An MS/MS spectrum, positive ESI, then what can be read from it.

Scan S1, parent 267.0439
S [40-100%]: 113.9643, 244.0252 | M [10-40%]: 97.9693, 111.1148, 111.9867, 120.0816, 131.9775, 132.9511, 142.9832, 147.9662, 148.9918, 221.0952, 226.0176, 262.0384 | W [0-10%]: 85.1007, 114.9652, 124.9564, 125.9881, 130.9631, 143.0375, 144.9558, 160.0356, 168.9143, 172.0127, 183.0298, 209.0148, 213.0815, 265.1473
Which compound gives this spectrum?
Low-mass fragments fit 120.0816 C8H10N+. No formula scored well. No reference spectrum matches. Retention 1.6 min.

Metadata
Species: Homo sapiens
Acquired on: maXis 4G
Preparation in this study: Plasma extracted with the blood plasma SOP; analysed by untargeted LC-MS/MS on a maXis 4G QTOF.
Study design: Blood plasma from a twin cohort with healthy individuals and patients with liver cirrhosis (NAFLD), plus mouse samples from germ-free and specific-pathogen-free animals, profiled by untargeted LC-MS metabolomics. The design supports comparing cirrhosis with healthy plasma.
Material: blood plasma
Clinical group: liver cirrhosis
Dataset: Nobel twin study blood plasma
